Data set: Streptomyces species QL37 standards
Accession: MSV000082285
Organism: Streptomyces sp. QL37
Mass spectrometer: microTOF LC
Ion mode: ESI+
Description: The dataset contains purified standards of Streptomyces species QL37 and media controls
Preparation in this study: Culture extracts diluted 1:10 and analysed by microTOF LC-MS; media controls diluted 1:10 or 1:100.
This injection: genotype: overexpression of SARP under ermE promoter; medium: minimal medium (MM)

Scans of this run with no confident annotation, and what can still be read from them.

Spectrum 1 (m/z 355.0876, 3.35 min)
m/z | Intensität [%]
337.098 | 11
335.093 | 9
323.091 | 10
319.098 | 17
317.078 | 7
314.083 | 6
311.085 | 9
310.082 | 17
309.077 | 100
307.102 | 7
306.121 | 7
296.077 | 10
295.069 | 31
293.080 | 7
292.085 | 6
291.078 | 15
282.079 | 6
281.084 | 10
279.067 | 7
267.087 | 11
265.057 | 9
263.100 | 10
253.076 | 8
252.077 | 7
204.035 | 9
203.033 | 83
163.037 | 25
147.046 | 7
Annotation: C19H15O7+; most likely C19H14O7 as [M+H]+. No structure assigned. A better scan would help confirm this.
Peak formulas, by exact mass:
  147.046 C9H7O2+
  203.033 C11H7O4+
  279.067 C17H11O4+ (loss of C2H4O3)
  293.080 C18H13O4+ (loss of CH2O3)
  309.077 C18H13O5+ (loss of CH2O2)

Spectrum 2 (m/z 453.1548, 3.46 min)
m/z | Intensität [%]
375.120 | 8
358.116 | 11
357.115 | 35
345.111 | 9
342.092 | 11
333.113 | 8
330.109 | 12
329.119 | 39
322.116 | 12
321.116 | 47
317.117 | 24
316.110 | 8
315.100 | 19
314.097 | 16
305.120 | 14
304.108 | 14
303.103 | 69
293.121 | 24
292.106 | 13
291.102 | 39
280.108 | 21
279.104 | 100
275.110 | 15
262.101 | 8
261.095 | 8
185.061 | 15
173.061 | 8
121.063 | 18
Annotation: Best ion formula, uncertain: C25H25O8+.
Peak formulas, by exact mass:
  121.063 C8H9O+
  173.061 C11H9O2+
  185.061 C12H9O2+
  261.095 C11H17O7+
  303.103 C20H15O3+
  315.100 C21H15O3+
  317.117 C21H17O3+
  321.116 C20H17O4+
  329.119 C22H17O3+
  333.113 C21H17O4+
  345.111 C22H17O4+
  357.115 C23H17O4+ (loss of C2H8O4)
  375.120 C23H19O5+ (loss of C2H6O3)

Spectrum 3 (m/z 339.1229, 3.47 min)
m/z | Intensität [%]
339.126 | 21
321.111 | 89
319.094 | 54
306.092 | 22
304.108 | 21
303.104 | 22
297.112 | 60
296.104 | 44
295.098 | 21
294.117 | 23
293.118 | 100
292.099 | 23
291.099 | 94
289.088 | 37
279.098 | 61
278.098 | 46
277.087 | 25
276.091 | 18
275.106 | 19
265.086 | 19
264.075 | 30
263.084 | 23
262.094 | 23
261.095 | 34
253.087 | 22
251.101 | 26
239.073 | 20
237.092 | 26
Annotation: C20H19O5+; most likely C20H18O5 as [M+H]+. No structure assigned.
Peak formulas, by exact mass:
  237.092 C16H13O2+
  253.087 C16H13O3+ (loss of C4H6O2)
  265.086 C17H13O3+ (loss of C3H6O2)
  275.106 C19H15O2+ (loss of CH2O2 + H2O)
  277.087 C18H13O3+ (loss of C2H6O2)
  279.098 C18H15O3+ (loss of C2H4O2)
  289.088 C19H13O3+ (loss of CH6O2)
  293.118 C19H17O3+ (loss of CH2O2)
  295.098 C18H15O4+ (loss of C2H4O)
  297.112 C18H17O4+ (loss of C2H2O)
  303.104 C20H15O3+ (loss of 2 H2O)
  321.111 C20H17O4+ (loss of H2O)
  339.126 precursor

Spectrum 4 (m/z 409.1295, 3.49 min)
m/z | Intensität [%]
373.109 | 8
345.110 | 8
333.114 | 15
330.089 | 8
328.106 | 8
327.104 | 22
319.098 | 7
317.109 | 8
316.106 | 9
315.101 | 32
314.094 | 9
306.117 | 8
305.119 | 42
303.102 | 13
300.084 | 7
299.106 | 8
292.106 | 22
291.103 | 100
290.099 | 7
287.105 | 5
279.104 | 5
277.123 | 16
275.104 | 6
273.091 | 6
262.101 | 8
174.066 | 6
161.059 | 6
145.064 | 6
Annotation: C23H21O7+; most likely C23H20O7 as [M+H]+. No structure assigned.
Peak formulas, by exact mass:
  145.064 C10H9O+
  161.059 C10H9O2+
  273.091 C19H13O2+
  275.104 C19H15O2+
  277.123 C19H17O2+
  279.104 C18H15O3+
  287.105 C20H15O2+
  299.106 C21H15O2+
  303.102 C20H15O3+
  305.119 C20H17O3+
  315.101 C21H15O3+ (loss of C2H6O4)
  319.098 C20H15O4+ (loss of C3H6O3)
  327.104 C22H15O3+ (loss of CH6O4)
  333.114 C21H17O4+ (loss of C2H4O3)
  345.110 C22H17O4+ (loss of CH2O2 + H2O)
  373.109 C23H17O5+ (loss of 2 H2O)

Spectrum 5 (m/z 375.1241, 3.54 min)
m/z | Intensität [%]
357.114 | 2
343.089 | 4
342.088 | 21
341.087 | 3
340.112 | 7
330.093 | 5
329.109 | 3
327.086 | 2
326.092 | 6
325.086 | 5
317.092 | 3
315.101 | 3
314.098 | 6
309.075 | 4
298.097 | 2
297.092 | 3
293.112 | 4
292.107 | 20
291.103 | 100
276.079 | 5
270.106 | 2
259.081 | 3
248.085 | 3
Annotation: No annotation.

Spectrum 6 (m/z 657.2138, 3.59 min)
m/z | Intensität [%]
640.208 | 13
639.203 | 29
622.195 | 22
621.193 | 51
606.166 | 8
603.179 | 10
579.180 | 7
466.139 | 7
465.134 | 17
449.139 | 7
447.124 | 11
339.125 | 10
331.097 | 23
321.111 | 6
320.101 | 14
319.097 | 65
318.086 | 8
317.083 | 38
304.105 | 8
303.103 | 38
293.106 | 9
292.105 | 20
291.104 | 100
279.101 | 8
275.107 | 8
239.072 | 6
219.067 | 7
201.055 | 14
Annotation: Precursor loses H2O to 639.203, 2 H2O to 621.193, 3 H2O to 603.179. Ranked ion formulas (unconfirmed): C33H38O12P+ 0.35; C28H37N2O16+ 0.10.

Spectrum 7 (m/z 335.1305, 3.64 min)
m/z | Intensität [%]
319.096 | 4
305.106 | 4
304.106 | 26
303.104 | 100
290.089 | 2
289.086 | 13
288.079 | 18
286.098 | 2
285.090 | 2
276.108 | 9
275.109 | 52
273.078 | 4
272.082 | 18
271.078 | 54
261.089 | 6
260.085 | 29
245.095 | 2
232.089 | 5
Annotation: C21H19O4+; most likely C21H18O4 as [M+H]+. No structure assigned.
Peak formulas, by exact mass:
  271.078 C19H11O2+ (loss of C2H8O2)
  275.109 C19H15O2+ (loss of C2H4O2)
  289.086 C19H13O3+ (loss of C2H6O)
  303.104 C20H15O3+ (loss of CH4O)
  319.096 C20H15O4+ (loss of CH4)

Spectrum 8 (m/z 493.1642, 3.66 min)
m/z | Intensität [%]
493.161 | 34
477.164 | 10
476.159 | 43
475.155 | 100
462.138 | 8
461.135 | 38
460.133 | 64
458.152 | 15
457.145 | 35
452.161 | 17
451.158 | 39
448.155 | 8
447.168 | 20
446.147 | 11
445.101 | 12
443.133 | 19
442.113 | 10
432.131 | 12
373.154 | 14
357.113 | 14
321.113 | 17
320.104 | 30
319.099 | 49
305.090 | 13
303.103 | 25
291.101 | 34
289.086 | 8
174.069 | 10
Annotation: Precursor loses CH4O to 461.135.
